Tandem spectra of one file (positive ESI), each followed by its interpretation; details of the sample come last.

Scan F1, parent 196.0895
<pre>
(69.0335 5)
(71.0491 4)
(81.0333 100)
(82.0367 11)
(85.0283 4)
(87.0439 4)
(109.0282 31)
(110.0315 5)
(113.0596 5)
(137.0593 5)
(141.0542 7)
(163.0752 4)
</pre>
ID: Likely formula C7H14O6 ([M+H]+, ion C7H15O6+). What was isolated is the M+1 isotope of that ion. tR 1.6 min.

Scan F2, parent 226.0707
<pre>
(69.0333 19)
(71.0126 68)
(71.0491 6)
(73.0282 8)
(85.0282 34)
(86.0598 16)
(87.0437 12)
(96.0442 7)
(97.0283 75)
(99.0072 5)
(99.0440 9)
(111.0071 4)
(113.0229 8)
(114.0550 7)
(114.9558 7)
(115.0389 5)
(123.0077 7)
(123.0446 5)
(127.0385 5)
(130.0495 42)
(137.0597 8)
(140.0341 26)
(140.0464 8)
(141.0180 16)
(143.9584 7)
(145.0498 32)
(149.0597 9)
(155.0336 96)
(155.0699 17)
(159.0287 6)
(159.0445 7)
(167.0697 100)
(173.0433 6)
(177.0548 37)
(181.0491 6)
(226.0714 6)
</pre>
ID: By mass alone: 140.0341 C6H6NO3+, 130.0495 C5H8NO3+, 114.0550 C5H8NO2+, 87.0437 C4H7O2+, 86.0598 C4H8NO+, 85.0282 C4H5O2+, 73.0282 C3H5O2+, 71.0126 C3H3O2+. Formula: undetermined. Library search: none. tR 1.6 min.

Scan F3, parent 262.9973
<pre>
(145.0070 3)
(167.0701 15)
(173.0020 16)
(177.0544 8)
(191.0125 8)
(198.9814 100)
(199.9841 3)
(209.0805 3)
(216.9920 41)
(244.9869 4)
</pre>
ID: Formula: undetermined. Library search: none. tR 1.6 min.

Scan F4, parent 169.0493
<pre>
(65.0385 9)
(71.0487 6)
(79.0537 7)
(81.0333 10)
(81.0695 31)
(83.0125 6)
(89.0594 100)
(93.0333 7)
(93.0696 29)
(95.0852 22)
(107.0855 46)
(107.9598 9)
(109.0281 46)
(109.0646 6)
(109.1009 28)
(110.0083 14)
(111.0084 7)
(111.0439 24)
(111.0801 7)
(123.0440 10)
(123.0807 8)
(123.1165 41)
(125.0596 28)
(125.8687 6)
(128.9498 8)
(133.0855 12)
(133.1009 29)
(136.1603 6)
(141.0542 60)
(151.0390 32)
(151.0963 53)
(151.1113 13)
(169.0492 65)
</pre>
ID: By mass alone: 111.0084 C5H3O3+, 93.0696 C7H9+, 89.0594 C4H9O2+, 83.0125 C4H3O2+, 65.0385 C5H5+. Possible markers: 89.0594 (polyethylene glycol unit). Formula: undetermined. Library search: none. tR 1.6 min.

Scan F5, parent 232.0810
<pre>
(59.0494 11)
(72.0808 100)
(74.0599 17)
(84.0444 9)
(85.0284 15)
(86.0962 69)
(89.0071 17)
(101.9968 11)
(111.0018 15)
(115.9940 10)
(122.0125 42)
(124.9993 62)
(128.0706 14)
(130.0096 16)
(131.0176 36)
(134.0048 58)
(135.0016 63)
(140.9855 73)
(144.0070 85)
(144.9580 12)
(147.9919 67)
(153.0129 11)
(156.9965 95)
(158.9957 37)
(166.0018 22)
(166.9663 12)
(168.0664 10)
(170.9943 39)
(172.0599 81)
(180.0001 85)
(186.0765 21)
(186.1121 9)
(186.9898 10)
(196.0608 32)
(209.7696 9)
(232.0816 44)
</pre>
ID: By mass alone: 86.0962 C5H12N+, 85.0284 C4H5O2+, 84.0444 C4H6NO+, 74.0599 C3H8NO+, 72.0808 C4H10N+, 59.0494 C3H7O+. Possible markers: 86.0962 (leucine or isoleucine immonium). Formula: undetermined. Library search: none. tR 1.6 min.

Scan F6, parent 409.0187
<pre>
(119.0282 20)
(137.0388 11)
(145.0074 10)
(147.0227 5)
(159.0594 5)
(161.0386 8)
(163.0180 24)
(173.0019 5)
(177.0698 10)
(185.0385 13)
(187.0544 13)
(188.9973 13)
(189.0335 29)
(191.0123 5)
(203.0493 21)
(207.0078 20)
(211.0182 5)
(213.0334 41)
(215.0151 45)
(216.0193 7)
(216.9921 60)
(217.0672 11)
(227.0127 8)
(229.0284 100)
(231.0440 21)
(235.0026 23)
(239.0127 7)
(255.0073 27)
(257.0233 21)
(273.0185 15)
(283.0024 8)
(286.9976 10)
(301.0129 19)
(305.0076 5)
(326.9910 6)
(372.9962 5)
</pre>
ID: Reads as metal adduct ion. tR 1.6 min.

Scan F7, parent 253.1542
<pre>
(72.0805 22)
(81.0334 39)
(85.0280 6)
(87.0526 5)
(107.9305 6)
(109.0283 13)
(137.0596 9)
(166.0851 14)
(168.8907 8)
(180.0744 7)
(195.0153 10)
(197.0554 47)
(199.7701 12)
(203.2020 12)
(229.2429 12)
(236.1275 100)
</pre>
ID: By mass alone: 72.0805 C4H10N+. Formula: undetermined. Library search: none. tR 1.6 min.

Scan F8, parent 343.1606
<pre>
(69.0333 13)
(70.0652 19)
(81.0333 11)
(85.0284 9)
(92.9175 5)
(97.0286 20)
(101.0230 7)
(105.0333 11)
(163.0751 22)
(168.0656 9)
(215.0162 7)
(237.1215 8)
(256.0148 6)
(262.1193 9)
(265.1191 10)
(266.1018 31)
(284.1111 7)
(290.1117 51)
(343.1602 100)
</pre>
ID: By mass alone: 101.0230 C4H5O3+, 85.0284 C4H5O2+, 70.0652 C4H8N+. Possible markers: 70.0652 (proline immonium). Formula: undetermined. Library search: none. tR 1.7 min.

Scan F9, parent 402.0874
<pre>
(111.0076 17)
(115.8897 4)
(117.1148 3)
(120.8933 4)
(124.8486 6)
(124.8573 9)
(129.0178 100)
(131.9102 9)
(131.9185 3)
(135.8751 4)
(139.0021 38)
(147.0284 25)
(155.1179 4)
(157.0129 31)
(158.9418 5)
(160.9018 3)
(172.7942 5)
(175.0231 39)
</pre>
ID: By mass alone: 111.0076 C5H3O3+. Formula: undetermined. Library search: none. tR 1.7 min.

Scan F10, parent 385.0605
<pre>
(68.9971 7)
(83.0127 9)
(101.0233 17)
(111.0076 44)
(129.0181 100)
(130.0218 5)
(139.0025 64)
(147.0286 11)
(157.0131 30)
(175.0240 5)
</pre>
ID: By mass alone: 111.0076 C5H3O3+, 101.0233 C4H5O3+, 83.0127 C4H3O2+. Formula: undetermined. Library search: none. tR 1.7 min.

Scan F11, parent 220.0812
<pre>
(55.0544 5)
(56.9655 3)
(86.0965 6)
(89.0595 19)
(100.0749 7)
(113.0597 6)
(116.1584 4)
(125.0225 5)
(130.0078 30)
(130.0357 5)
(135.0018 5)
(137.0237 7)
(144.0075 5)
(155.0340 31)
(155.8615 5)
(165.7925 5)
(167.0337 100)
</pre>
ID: By mass alone: 89.0595 C4H9O2+, 86.0965 C5H12N+, 55.0544 C4H7+. Possible markers: 89.0595 (polyethylene glycol unit). Formula: undetermined. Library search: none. tR 1.7 min.

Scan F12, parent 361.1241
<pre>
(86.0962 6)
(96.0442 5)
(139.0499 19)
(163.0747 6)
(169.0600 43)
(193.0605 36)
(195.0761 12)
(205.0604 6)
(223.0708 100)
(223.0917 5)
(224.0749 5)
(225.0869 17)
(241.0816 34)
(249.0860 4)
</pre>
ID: By mass alone: 86.0962 C5H12N+. Formula: undetermined. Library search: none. tR 1.7 min.

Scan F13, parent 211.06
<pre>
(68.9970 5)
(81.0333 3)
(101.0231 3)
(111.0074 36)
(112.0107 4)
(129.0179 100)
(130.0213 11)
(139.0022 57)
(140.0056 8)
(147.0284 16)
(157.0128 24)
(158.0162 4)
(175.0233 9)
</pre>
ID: By mass alone: 111.0074 C5H3O3+. Formula: undetermined. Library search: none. tR 1.7 min.

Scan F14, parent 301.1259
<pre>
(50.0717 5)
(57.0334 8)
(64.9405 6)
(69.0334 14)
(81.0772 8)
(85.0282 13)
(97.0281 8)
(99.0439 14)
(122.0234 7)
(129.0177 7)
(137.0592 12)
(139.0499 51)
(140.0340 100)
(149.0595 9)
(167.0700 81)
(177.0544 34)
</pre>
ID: By mass alone: 140.0340 C6H6NO3+, 85.0282 C4H5O2+, 57.0334 C3H5O+. Formula: undetermined. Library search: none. tR 1.7 min.

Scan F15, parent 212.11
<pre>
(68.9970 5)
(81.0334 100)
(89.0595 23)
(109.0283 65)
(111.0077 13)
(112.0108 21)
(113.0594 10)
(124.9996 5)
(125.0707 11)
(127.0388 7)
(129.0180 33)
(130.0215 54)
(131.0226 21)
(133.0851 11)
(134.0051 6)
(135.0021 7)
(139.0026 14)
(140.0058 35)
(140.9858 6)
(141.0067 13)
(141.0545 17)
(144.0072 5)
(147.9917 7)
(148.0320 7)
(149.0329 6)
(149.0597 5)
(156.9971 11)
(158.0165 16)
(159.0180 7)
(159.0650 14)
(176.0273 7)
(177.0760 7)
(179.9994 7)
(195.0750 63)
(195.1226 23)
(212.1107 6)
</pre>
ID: Formula: undetermined. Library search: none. tR 1.7 min.

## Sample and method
Listed for the study as a whole: Bacteria, Fungi
Acquired on: Q Exactive Plus
Preparation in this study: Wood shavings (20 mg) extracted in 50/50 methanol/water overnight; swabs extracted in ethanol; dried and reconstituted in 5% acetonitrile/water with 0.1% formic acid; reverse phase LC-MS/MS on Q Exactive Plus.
Extract: 50% methanol soak
Method: reverse phase LC-MS/MS, Q Exactive Plus
Material: wood shavings extract
Study: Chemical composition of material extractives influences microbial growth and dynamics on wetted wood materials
